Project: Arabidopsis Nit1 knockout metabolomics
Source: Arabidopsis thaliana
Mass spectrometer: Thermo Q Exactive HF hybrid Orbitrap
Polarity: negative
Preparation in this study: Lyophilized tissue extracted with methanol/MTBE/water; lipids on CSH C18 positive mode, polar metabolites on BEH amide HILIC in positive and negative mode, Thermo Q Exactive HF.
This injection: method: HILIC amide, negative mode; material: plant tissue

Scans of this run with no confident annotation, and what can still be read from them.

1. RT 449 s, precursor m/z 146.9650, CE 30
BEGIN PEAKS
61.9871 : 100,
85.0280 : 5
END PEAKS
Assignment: Reads as inorganic or metal-containing ion. This scan alone may not settle the call.

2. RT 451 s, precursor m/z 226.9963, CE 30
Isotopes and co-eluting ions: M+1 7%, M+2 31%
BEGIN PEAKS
57.0333 : 15 (C3H5O-),
71.0126 : 20 (C3H3O2-),
73.0283 : 6 (C3H5O2-),
83.0126 : 12 (C4H3O2-),
85.0284 : 17 (C4H5O2-),
99.0076 : 100 (C4H3O3-),
111.0077 : 62 (C5H3O3-),
112.9869 : 93 (C4HO4-),
129.0183 : 34 (C5H5O4-),
142.9977 : 12 (C5H3O5-),
173.0085 : 32 (C6H5O6-),
191.0193 : 5 (C6H7O7-),
226.9964 : 17 (precursor)
END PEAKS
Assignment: C6H8ClO7-; most likely C6H9ClO7 as [M-H]-. No structure assigned.
Chance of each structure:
- O=C1OC(C(O)CO)C2(O)OC12O as [M+Cl]-, p=8%
- 5-[(1S)-1,2-dihydroxyethyl]-4-hydroperoxyoxolane-2,3-dione, O=C1OC(C(O)CO)C(OO)C1=O as [M+Cl]-, p=7%
- 5-[(1S)-1,2-dihydroxyethyl]-3,3-dihydroxyoxolane-2,4-dione, O=C1OC(C(O)CO)C(=O)C1(O)O as [M+Cl]-, p=6%
- O=C(O)C(O)C(O)C(Cl)C(O)C(=O)O as [M-H]- (in silico), p=4%
- other, p=75%

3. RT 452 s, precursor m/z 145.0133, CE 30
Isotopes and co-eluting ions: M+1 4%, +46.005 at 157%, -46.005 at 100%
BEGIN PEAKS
71.0126 : 100 (C3H3O2-),
83.0127 : 19 (C4H3O2-),
87.0076 : 54 (C3H3O3-),
115.0028 : 61 (C4H3O4-),
115.9202 : 15,
145.0134 : 55 (precursor)
END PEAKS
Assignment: Best ion formula, uncertain: C5H5O5-. This ion alone may not settle the call.

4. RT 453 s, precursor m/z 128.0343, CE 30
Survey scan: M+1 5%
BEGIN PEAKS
82.0286 : 2 (C4H4NO-),
91.9276 : 1,
109.9530 : 1,
128.0343 : 100 (precursor)
END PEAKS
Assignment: Best ion formula, uncertain: C5H6NO3-. This scan alone may not settle the call.

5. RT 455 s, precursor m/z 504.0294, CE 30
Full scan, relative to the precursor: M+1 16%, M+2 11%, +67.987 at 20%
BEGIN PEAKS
63.9611 : 19,
74.9898 : 11 (C2H3OS-),
79.9560 : 6,
95.9511 : 21,
96.9589 : 66 (HO4S-),
118.9410 : 8,
150.9133 : 5,
178.0173 : 16 (C5H8NO4S-),
295.9705 : 71,
372.0432 : 24,
436.0416 : 100
END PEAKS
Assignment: Ion formula C13H23NNaO12S3-; adduct and structure open. This ion alone may not settle the call.

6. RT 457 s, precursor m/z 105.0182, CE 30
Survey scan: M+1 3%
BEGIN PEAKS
59.0125 : 20 (C2H3O2-),
72.9919 : 51 (C2HO3-),
75.0075 : 41 (C2H3O3-),
105.0182 : 100 (precursor)
END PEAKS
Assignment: Best ion formula, uncertain: C3H5O4-.

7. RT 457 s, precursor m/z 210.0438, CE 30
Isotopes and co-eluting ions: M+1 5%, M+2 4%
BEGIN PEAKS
79.9561 : 20,
106.9797 : 100 (C2H3O3S-),
210.0440 : 18 (precursor)
END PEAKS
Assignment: C6H12NO5S-; most likely C6H13NO5S as [M-H]-. No structure assigned.
Chance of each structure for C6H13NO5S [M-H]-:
- O=S(=O)(O)CC[N+]1([O-])CCOCC1 (in silico), p=12%
- CCON(CCS(=O)(=O)O)C(C)=O (in silico), p=3%
- other, p=85%

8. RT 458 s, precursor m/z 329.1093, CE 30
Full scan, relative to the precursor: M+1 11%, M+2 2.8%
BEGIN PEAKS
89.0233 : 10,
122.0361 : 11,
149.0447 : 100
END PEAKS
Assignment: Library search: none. Candidate ion formulas, none certain: C12H17N4O7- (score 0.09, explains 100%). Mass differences fit C6H12O6 to 149.0447. By mass alone: 89.0233 C3H5O3-.

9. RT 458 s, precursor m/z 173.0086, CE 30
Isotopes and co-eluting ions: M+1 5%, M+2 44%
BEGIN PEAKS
85.0283 : 100 (C4H5O2-),
111.0077 : 10 (C5H3O3-),
129.0183 : 23 (C5H5O4-)
END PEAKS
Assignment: [M-H]- of C6H6O6, probably Aconitic acid, O=C(O)C=C(CC(=O)O)C(=O)O.
Chance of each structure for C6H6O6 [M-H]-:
- Aconitic acid, O=C(O)C=C(CC(=O)O)C(=O)O, p=87%
- other, p=13%

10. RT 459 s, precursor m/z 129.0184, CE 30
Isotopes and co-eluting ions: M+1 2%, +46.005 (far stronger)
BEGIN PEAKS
85.0283 : 100 (C4H5O2-),
129.0188 : 11 (precursor)
END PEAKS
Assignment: Ion formula C5H5O4-; adduct and structure open. This scan alone may not settle the call.

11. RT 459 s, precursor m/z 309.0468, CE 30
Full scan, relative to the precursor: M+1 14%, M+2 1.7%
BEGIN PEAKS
71.0127 : 8 (C3H3O2-),
115.0026 : 33 (C4H3O4-),
133.0132 : 100 (C4H5O5-),
146.0813 : 23,
175.0242 : 23 (C6H7O6-),
217.1192 : 10
END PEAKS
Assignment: Best ion formula, uncertain: C10H13O11-.

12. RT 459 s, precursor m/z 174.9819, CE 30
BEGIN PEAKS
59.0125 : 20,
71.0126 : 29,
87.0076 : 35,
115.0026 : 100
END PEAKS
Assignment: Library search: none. No confident formula. By mass alone: 115.0026 C4H3O4-, 87.0076 C3H3O3-, 71.0126 C3H3O2-, 59.0125 C2H3O2-. The spectrum may be mixed.

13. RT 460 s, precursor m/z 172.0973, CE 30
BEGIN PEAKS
128.1070 : 7 (C7H14NO-),
130.0863 : 100 (C6H12NO2-),
172.0972 : 33 (precursor)
END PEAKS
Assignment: Tentatively N-acetyl-l-leucine, CC(=O)NC(CC(C)C)C(=O)O or a related isomer (C8H15NO3, [M-H]-).
Chance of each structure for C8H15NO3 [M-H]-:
- N-acetyl-l-leucine, CC(=O)NC(CC(C)C)C(=O)O, p=51%
- N-Acetyl-allo-isoleucine, CCC(C)C(NC(C)=O)C(=O)O, p=9%
- N-acetyl-d-norleucine, CCCCC(NC(C)=O)C(=O)O, p=3%
- other, p=37%

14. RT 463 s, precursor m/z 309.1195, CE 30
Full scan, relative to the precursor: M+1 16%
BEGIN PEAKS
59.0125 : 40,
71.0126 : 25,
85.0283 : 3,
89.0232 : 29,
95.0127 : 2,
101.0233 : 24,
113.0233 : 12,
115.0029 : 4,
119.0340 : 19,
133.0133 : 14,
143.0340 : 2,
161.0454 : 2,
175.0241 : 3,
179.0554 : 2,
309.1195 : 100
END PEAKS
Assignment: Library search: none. Candidate ion formulas, none certain: C12H21O9- (score 0.88, explains 96%). Under C12H21O9-: fragment formulas: 179.0554 C6H11O6-, 175.0241 C6H7O6-, 161.0454 C6H9O5-, 143.0340 C6H7O4-, 133.0133 C4H5O5-, 119.0340 C4H7O4-, 115.0029 C4H3O4-, 113.0233 C5H5O3-, 101.0233 C4H5O3-, 95.0127 C5H3O2-, 89.0232 C3H5O3-, 85.0283 C4H5O2-, 71.0126 C3H3O2-, 59.0125 C2H3O2-.

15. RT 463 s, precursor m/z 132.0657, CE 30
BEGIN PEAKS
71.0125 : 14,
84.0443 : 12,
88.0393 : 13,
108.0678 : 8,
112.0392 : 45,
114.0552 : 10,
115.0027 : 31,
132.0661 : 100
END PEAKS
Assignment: Ion formula C5H10NO3-; adduct and structure open.

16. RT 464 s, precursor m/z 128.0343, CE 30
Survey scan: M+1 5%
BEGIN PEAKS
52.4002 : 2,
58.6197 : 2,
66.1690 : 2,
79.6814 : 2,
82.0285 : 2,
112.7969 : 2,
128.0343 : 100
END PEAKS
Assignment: Ion formula C5H6NO3-; adduct and structure open. This scan alone may not settle the call.
